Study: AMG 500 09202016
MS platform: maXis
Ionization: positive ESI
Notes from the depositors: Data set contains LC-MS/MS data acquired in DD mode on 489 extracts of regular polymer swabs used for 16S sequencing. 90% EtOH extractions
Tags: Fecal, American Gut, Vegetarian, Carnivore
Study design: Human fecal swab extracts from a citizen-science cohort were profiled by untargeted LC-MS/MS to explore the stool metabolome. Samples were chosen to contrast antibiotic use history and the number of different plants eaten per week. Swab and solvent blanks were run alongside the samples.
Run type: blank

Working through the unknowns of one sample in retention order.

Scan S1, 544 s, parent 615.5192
199.170 2
227.201 100 C14H27O2+
228.205 13
255.232 55 C16H31O2+
256.236 10
283.263 92 C18H35O2+
284.267 18
311.295 7 C20H39O2+
Call: Ion formula probably C36H71O7+. Confidence 0.60.
Ranked candidates for C36H70O7 [M+H]+: 43% CCCCCCCCCCCCCCCC(=O)OCCOCCOCCOCCOC(=O)CCCCCCCCCCC | 57% none of these

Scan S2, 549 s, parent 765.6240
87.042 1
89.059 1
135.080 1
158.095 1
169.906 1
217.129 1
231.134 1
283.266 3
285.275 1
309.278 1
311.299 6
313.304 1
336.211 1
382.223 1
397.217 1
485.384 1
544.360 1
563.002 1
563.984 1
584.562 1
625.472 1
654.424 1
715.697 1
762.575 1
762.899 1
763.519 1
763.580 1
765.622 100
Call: Ion formula probably C44H86NaO8+. Another ion of the same compound would help confirm this.

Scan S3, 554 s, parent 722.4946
147.119 3
233.038 4
251.048 9
252.049 3
307.108 2
327.078 40
328.077 4
363.170 4 C20H28O4P+
383.141 16
384.140 8
439.202 42 C26H32O4P+
440.208 17
488.727 2
495.204 2
495.269 100
496.269 24
497.278 5 C30H42O4P+
543.554 2
551.330 14 C34H48O4P+
552.328 3
607.392 25 C38H56O4P+
608.393 7
658.727 2
663.360 2
663.453 83 C42H64O4P+ (loss of C2H5NO)
664.459 33
665.460 11
685.436 8
Call: Ion formula probably C44H69NO5P+. Confidence 0.58.

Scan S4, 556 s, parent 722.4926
77.039 3
147.119 3
189.164 2
251.047 17
252.057 4
311.291 7
327.078 39
328.084 6
363.167 4
383.144 27
384.147 5
419.239 2
439.204 76 C26H32O4P+
440.207 11
441.219 4
495.185 3
495.267 100 C30H40O4P+
495.380 2
496.268 37
541.578 3
551.331 19 C34H48O4P+
552.335 3
607.396 30
608.403 14
663.453 97 C42H64O4P+ (loss of C2H5NO)
664.464 35 C42H65O4P+•
665.450 9
685.429 5
Call: Ion formula probably C44H69NO5P+. Confidence 0.58.

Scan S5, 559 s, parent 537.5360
100.075 2
117.093 3
253.266 3
281.293 20
282.280 100 C18H36NO+
283.280 21
284.294 2
299.304 41 C18H39N2O+
300.305 4
519.516 2
535.578 2
537.538 25 C34H69N2O2+ (precursor)
Call: Tentatively N-[2-(hexadecanoylamino)ethyl]hexadecanamide, CCCCCCCCCCCCCCCC(=O)NCCNC(=O)CCCCCCCCCCCCCCC or a related isomer (C34H68N2O2, [M+H]+). Likely class: Fatty Acyls. This scan alone may not settle the call. Confidence 0.63.
Ranked candidates for C34H68N2O2 [M+H]+: 63% N-[2-(hexadecanoylamino)ethyl]hexadecanamide, CCCCCCCCCCCCCCCC(=O)NCCNC(=O)CCCCCCCCCCCCCCC | 37% none of these

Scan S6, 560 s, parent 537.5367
93.073 3
254.245 2
281.296 29 C18H37N2+
282.279 100 C18H36NO+
283.281 23
299.312 23
300.307 12
537.533 27 C34H69N2O2+ (precursor)
Call: Tentatively N-[2-(hexadecanoylamino)ethyl]hexadecanamide, CCCCCCCCCCCCCCCC(=O)NCCNC(=O)CCCCCCCCCCCCCCC or a related isomer (C34H68N2O2, [M+H]+). Likely class: Fatty Acyls. This scan alone may not settle the call. Confidence 0.63.
Ranked candidates for C34H68N2O2 [M+H]+: 63% N-[2-(hexadecanoylamino)ethyl]hexadecanamide, CCCCCCCCCCCCCCCC(=O)NCCNC(=O)CCCCCCCCCCCCCCC | 37% none of these

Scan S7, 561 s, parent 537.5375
271.273 2
280.956 2
281.294 16 C18H37N2+
282.278 100 C18H36NO+
283.282 18
284.285 6
299.257 5
299.305 40 C18H39N2O+
310.313 2
339.316 4
535.462 3
537.537 26 C34H69N2O2+ (precursor)
Call: Tentatively N-[2-(hexadecanoylamino)ethyl]hexadecanamide, CCCCCCCCCCCCCCCC(=O)NCCNC(=O)CCCCCCCCCCCCCCC or a related isomer (C34H68N2O2, [M+H]+). Confidence 0.67.
Ranked candidates for C34H68N2O2 [M+H]+: 67% N-[2-(hexadecanoylamino)ethyl]hexadecanamide, CCCCCCCCCCCCCCCC(=O)NCCNC(=O)CCCCCCCCCCCCCCC | 33% none of these

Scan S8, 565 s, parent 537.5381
253.263 3
255.233 5 C16H31O2+
281.229 3
281.292 23
282.278 100 C18H36NO+
283.287 13
299.307 53
300.314 11
310.316 3
519.524 2
537.534 47 C34H69N2O2+ (precursor)
Call: Tentatively N-[2-(hexadecanoylamino)ethyl]hexadecanamide, CCCCCCCCCCCCCCCC(=O)NCCNC(=O)CCCCCCCCCCCCCCC or a related isomer (C34H68N2O2, [M+H]+). Likely class: Fatty Acyls. Confidence 0.67.
Ranked candidates for C34H68N2O2 [M+H]+: 67% N-[2-(hexadecanoylamino)ethyl]hexadecanamide, CCCCCCCCCCCCCCCC(=O)NCCNC(=O)CCCCCCCCCCCCCCC | 33% none of these

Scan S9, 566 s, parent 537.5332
254.249 4
256.243 2
281.293 28 C18H37N2+
281.976 2
282.279 100 C18H36NO+
283.280 13
297.283 3
299.305 59 C18H39N2O+
300.308 5
310.300 2
519.523 3
537.534 52 C34H69N2O2+ (precursor)
Call: Tentatively N-[2-(hexadecanoylamino)ethyl]hexadecanamide, CCCCCCCCCCCCCCCC(=O)NCCNC(=O)CCCCCCCCCCCCCCC or a related isomer (C34H68N2O2, [M+H]+). Likely class: Fatty Acyls. Confidence 0.67.
Ranked candidates for C34H68N2O2 [M+H]+: 67% N-[2-(hexadecanoylamino)ethyl]hexadecanamide, CCCCCCCCCCCCCCCC(=O)NCCNC(=O)CCCCCCCCCCCCCCC | 33% none of these

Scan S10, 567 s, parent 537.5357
281.295 41 C18H37N2+
282.277 100 C18H36NO+
283.282 24
284.291 3
299.306 66 C18H39N2O+
300.311 13
309.320 3
519.529 2
537.535 58 C34H69N2O2+ (precursor)
Call: Tentatively N-[2-(hexadecanoylamino)ethyl]hexadecanamide, CCCCCCCCCCCCCCCC(=O)NCCNC(=O)CCCCCCCCCCCCCCC or a related isomer (C34H68N2O2, [M+H]+). Likely class: Fatty Acyls. Confidence 0.68.
Ranked candidates for C34H68N2O2 [M+H]+: 68% N-[2-(hexadecanoylamino)ethyl]hexadecanamide, CCCCCCCCCCCCCCCC(=O)NCCNC(=O)CCCCCCCCCCCCCCC | 32% none of these

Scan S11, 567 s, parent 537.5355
271.283 2
281.294 31 C18H37N2+
282.279 100 C18H36NO+
283.283 13
299.306 54 C18H39N2O+
300.311 7
310.308 4
327.348 2
537.533 42 C34H69N2O2+ (precursor)
Call: Tentatively N-[2-(hexadecanoylamino)ethyl]hexadecanamide, CCCCCCCCCCCCCCCC(=O)NCCNC(=O)CCCCCCCCCCCCCCC or a related isomer (C34H68N2O2, [M+H]+). Likely class: Fatty Acyls. Confidence 0.68.
Ranked candidates for C34H68N2O2 [M+H]+: 68% N-[2-(hexadecanoylamino)ethyl]hexadecanamide, CCCCCCCCCCCCCCCC(=O)NCCNC(=O)CCCCCCCCCCCCCCC | 32% none of these

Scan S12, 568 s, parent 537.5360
254.249 4
281.294 30 C18H37N2+
282.279 100 C18H36NO+
283.280 18
299.305 60 C18H39N2O+
300.305 12
301.313 4
537.533 48 C34H69N2O2+ (precursor)
Call: Tentatively N-[2-(hexadecanoylamino)ethyl]hexadecanamide, CCCCCCCCCCCCCCCC(=O)NCCNC(=O)CCCCCCCCCCCCCCC or a related isomer (C34H68N2O2, [M+H]+). Likely class: Fatty Acyls. Confidence 0.67.
Ranked candidates for C34H68N2O2 [M+H]+: 67% N-[2-(hexadecanoylamino)ethyl]hexadecanamide, CCCCCCCCCCCCCCCC(=O)NCCNC(=O)CCCCCCCCCCCCCCC | 33% none of these

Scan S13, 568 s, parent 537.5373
177.114 3
253.273 2
272.274 2
281.294 17 C18H37N2+
282.278 100 C18H36NO+
283.283 18
299.306 31 C18H39N2O+
300.305 7
310.310 2
520.546 2
537.536 34 C34H69N2O2+ (precursor)
Call: Tentatively N-[2-(hexadecanoylamino)ethyl]hexadecanamide, CCCCCCCCCCCCCCCC(=O)NCCNC(=O)CCCCCCCCCCCCCCC or a related isomer (C34H68N2O2, [M+H]+). Likely class: Fatty Acyls. Confidence 0.68.
Ranked candidates for C34H68N2O2 [M+H]+: 68% N-[2-(hexadecanoylamino)ethyl]hexadecanamide, CCCCCCCCCCCCCCCC(=O)NCCNC(=O)CCCCCCCCCCCCCCC | 32% none of these

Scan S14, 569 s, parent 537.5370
101.072 3
253.269 4
255.255 4
281.295 20 C18H37N2+
282.201 4
282.280 100 C18H36NO+
283.279 12
299.192 5
299.307 57 C18H39N2O+
300.306 7
310.340 4
382.170 3
537.537 34 C34H69N2O2+ (precursor)
Call: Tentatively N-[2-(hexadecanoylamino)ethyl]hexadecanamide, CCCCCCCCCCCCCCCC(=O)NCCNC(=O)CCCCCCCCCCCCCCC or a related isomer (C34H68N2O2, [M+H]+). Likely class: Fatty Acyls. Confidence 0.67.
Ranked candidates for C34H68N2O2 [M+H]+: 67% N-[2-(hexadecanoylamino)ethyl]hexadecanamide, CCCCCCCCCCCCCCCC(=O)NCCNC(=O)CCCCCCCCCCCCCCC | 33% none of these

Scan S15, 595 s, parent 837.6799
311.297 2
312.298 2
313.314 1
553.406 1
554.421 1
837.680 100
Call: Ion formula probably C48H94NaO9+. Another ion of the same compound would help confirm this.

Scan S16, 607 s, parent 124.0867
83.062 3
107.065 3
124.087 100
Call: Composition C6H10N3+; not identified further. This scan alone may not settle the call.

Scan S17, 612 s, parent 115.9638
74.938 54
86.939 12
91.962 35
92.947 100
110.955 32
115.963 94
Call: Likely inorganic or metal-containing ion. This scan alone may not settle the call. Confidence 0.78.

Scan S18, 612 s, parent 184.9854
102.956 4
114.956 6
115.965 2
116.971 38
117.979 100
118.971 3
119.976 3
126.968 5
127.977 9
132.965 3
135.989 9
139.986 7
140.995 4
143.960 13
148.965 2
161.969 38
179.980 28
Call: Likely inorganic or metal-containing ion. Confidence 0.80.

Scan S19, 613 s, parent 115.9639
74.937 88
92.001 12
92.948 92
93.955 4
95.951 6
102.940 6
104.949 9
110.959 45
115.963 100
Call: Likely inorganic or metal-containing ion. Confidence 0.80.
